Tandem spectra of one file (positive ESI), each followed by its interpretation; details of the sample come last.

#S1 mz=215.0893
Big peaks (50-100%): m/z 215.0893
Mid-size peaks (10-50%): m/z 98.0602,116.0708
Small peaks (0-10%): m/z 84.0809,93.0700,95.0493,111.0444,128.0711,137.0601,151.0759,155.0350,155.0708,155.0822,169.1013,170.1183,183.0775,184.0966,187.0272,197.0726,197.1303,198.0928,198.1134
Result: By mass alone: 169.1013 C13H13+, 155.0822 C7H11N2O2+, 98.0602 C5H8NO+, 84.0809 C5H10N+. Commonly read as 84.0809 (lysine or pipecolate immonium), though other structures fit. No confident formula. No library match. RT 1.1 min.

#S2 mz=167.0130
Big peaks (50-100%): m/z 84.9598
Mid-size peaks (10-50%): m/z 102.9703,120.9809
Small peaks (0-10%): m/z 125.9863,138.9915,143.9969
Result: Reads as inorganic or metal-containing ion. Confidence 0.80. RT 1.1 min.

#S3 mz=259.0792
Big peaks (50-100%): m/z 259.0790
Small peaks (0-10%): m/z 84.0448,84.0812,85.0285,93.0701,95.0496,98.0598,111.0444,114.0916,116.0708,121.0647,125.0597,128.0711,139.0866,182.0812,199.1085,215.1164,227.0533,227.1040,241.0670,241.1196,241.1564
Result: Losses from the precursor: CH4O to 227.0533. By mass alone: 139.0866 C7H11N2O+, 128.0711 C6H10NO2+, 121.0647 C8H9O+, 116.0708 C5H10NO2+, 98.0598 C5H8NO+, 95.0496 C6H7O+, 93.0701 C7H9+, 85.0285 C4H5O2+, 84.0812 C5H10N+, 84.0448 C4H6NO+. Commonly read as 84.0812 (lysine or pipecolate immonium), 84.0448 (glutamate or glutamine fragment), though other structures fit. No confident formula. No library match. RT 1.1 min.

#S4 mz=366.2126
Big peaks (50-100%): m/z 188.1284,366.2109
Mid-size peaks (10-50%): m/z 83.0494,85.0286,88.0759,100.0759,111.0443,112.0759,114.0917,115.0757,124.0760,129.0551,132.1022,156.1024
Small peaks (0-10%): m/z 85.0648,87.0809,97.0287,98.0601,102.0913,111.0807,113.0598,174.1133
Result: Likely formula C16H31NO8 ([M+H]+, ion C16H32NO8+). Confidence 0.79. RT 1.1 min.
Peak assignments: 83.0494 C5H7O+; 85.0286 C4H5O2+; 85.0648 C5H9O+; 87.0809 C5H11O+; 88.0759 C4H10NO+; 97.0287 C5H5O2+; 98.0601 C5H8NO+; 100.0759 C5H10NO+; 102.0913 C5H12NO+; 111.0443 C6H7O2+; 111.0807 C7H11O+; 112.0759 C6H10NO+; 113.0598 C6H9O2+; 114.0917 C6H12NO+; 115.0757 C6H11O2+; 124.0760 C7H10NO+; 129.0551 C6H9O3+; 132.1022 C6H14NO2+; 156.1024 C8H14NO2+; 174.1133 C8H16NO3+; 188.1284 C9H18NO3+; 366.2109 C16H32NO8+ (precursor)

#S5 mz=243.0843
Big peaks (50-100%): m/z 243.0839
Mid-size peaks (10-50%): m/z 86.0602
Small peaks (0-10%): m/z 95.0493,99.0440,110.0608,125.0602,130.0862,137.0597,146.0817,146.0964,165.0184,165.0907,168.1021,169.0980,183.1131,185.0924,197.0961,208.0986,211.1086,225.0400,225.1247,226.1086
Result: By mass alone: 99.0440 C5H7O2+, 86.0602 C4H8NO+. No confident formula. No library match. RT 1.2 min.

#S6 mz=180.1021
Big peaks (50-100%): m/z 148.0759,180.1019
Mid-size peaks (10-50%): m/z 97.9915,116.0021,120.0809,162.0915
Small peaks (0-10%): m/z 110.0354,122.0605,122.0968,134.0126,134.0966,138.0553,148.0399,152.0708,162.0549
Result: Likely formula C10H13NO2 ([M+H]+, ion C10H14NO2+). Confidence 0.75. RT 1.2 min.
Peak assignments: 120.0809 C8H10N+ (C2H4O2 lost); 134.0966 C9H12N+ (CH2O2 lost); 148.0759 C9H10NO+ (CH4O lost); 152.0708 C8H10NO2+ (C2H4 lost); 162.0915 C10H12NO+ (H2O lost); 180.1019 C10H14NO2+ (precursor)

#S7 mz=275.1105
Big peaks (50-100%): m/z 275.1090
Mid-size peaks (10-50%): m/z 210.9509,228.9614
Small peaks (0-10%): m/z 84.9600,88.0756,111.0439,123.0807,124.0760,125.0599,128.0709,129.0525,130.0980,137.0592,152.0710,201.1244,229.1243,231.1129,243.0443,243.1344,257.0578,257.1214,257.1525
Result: Ion formula C10H20NaO7+; adduct and structure open. A better scan would help confirm this. RT 1.2 min.

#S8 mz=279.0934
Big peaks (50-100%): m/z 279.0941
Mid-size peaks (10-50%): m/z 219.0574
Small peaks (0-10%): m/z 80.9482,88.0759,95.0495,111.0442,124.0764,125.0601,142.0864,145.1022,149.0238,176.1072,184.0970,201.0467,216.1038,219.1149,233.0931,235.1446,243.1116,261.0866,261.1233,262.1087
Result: Ion formula probably C18H16OP+. RT 1.2 min.

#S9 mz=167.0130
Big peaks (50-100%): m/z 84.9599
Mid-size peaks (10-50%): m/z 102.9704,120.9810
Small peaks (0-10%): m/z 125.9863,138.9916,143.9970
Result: Reads as inorganic or metal-containing ion. Confidence 0.80. RT 1.2 min.

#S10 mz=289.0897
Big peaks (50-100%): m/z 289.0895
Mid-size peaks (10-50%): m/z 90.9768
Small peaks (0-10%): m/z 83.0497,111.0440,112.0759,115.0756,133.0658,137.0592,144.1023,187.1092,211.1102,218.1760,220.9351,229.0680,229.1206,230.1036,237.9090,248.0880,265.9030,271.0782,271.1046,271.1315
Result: Losses from the precursor: H2O to 271.0782. By mass alone: 115.0756 C6H11O2+, 112.0759 C6H10NO+, 111.0440 C6H7O2+, 83.0497 C5H7O+. No confident formula. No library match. RT 1.2 min.

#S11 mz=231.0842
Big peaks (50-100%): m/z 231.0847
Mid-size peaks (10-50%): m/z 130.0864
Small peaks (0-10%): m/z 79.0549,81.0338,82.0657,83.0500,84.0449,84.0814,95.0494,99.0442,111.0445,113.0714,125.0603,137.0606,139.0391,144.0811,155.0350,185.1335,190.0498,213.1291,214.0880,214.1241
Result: By mass alone: 113.0714 C5H9N2O+, 95.0494 C6H7O+, 84.0449 C4H6NO+, 82.0657 C5H8N+, 81.0338 C5H5O+. Commonly read as 84.0449 (glutamate or glutamine fragment), though other structures fit. No confident formula. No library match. RT 1.2 min.

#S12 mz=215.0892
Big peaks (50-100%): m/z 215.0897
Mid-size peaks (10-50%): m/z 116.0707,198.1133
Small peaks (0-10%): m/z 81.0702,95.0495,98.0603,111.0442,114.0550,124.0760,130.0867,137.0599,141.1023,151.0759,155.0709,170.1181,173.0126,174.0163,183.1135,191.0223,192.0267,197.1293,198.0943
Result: Ion formula probably C8H16NaO5+. A better scan would help confirm this. RT 1.2 min.

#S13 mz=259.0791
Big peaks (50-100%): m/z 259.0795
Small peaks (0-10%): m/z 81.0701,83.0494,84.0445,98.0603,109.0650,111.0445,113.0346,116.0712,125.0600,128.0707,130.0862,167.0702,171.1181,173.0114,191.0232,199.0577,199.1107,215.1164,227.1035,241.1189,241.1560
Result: Losses from the precursor: C2H4O2 to 199.0577. By mass alone: 128.0707 C6H10NO2+, 116.0712 C5H10NO2+, 113.0346 C4H5N2O2+, 109.0650 C7H9O+, 98.0603 C5H8NO+, 84.0445 C4H6NO+, 83.0494 C5H7O+, 81.0701 C6H9+. No confident formula. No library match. RT 1.3 min.

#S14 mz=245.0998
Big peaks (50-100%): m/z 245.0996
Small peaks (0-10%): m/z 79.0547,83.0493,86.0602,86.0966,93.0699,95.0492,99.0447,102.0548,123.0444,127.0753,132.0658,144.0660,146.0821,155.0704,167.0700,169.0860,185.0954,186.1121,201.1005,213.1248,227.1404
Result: By mass alone: 102.0548 C4H8NO2+, 95.0492 C6H7O+, 93.0699 C7H9+, 86.0966 C5H12N+, 86.0602 C4H8NO+, 83.0493 C5H7O+, 79.0547 C6H7+. Commonly read as 86.0966 (leucine or isoleucine immonium), though other structures fit. No confident formula. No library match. RT 1.3 min.

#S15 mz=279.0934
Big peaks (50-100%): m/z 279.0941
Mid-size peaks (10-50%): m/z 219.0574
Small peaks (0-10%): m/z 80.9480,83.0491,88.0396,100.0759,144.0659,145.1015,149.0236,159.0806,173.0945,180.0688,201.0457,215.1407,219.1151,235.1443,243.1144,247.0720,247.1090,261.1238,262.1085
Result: Ion formula probably C18H16OP+. RT 1.3 min.

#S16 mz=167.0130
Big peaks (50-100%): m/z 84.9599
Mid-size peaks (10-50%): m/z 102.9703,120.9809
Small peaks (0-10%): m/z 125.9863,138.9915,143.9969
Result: Reads as inorganic or metal-containing ion. Confidence 0.80. RT 1.3 min.

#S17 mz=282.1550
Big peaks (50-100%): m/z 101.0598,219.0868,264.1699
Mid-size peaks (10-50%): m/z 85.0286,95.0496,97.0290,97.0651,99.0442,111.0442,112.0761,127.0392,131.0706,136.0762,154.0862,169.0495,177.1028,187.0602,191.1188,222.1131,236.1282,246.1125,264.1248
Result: Ion formula probably C11H24NO7+. Another ion of the same compound would help confirm this. Confidence 0.72. RT 1.3 min.
Peak assignments: 85.0286 C4H5O2+; 95.0496 C6H7O+; 97.0290 C5H5O2+; 97.0651 C6H9O+; 99.0442 C5H7O2+; 101.0598 C5H9O2+; 111.0442 C6H7O2+; 112.0761 C6H10NO+; 127.0392 C6H7O3+; 131.0706 C6H11O3+; 136.0762 C8H10NO+; 154.0862 C8H12NO2+; 169.0495 C8H9O4+; 187.0602 C8H11O5+ (C3H13NO2 lost); 219.0868 C9H15O6+ (C2H9NO lost)

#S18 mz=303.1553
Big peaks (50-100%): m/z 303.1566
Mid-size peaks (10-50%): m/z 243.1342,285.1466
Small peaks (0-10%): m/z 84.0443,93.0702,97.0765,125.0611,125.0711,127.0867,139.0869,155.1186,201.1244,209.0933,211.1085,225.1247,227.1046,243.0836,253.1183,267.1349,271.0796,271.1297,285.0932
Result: Likely formula C13H22N2O6 ([M+H]+, ion C13H23N2O6+). Confidence 0.83. RT 1.3 min.
Peak assignments: 84.0443 C4H6NO+; 93.0702 C7H9+; 97.0765 C5H9N2+; 125.0711 C6H9N2O+; 127.0867 C6H11N2O+; 139.0869 C7H11N2O+; 155.1186 C8H15N2O+; 201.1244 C9H17N2O3+; 211.1085 C10H15N2O3+ (C3H8O3 lost); 243.1342 C11H19N2O4+ (C2H4O2 lost); 253.1183 C12H17N2O4+ (CH6O2 lost); 267.1349 C13H19N2O4+ (2 H2O lost); 271.1297 C12H19N2O5+ (CH4O lost); 303.1566 C13H23N2O6+ (precursor)

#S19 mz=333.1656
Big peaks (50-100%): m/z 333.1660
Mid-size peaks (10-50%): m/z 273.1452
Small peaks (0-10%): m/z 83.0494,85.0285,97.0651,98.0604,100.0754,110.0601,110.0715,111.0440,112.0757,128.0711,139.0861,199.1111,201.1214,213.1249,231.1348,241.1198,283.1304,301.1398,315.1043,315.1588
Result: Ion formula probably C14H25N2O7+. Confidence 0.71. RT 1.3 min.
Peak assignments: 83.0494 C5H7O+; 85.0285 C4H5O2+; 97.0651 C6H9O+; 98.0604 C5H8NO+; 100.0754 C5H10NO+; 110.0601 C6H8NO+; 111.0440 C6H7O2+; 112.0757 C6H10NO+; 128.0711 C6H10NO2+; 139.0861 C7H11N2O+; 231.1348 C10H19N2O4+; 273.1452 C12H21N2O5+ (C2H4O2 lost); 301.1398 C13H21N2O6+ (CH4O lost); 333.1660 C14H25N2O7+ (precursor)

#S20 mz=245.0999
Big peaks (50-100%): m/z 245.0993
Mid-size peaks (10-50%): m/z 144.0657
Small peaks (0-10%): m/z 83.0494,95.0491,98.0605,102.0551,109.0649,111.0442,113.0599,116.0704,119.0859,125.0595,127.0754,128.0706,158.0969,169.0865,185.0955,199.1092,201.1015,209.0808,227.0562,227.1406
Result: Ion formula probably C9H18NaO6+. A better scan would help confirm this. RT 1.4 min.

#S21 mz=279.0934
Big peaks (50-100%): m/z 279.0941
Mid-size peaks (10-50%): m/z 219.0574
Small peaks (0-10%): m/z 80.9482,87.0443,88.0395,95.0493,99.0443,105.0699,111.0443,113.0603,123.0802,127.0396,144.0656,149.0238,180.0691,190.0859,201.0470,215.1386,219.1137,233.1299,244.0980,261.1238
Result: Ion formula probably C18H16OP+. A better scan would help confirm this. RT 1.4 min.

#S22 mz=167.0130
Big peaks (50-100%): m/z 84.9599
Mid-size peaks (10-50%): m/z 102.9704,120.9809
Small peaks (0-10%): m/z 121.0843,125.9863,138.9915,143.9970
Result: Reads as inorganic or metal-containing ion. Confidence 0.80. RT 1.4 min.

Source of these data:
Source given for the study: environmental samples
MS platform: Q Exactive
Study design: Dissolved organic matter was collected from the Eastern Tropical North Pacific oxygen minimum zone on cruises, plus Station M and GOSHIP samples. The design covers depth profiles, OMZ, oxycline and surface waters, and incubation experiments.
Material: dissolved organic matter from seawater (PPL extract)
Extract: solid phase extraction (PPL), methanol
Setting: Station M
Method: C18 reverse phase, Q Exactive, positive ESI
Dataset: Lab ETNP 2017 and 2018
Keywords: DOM, marine metabolomes
Accession: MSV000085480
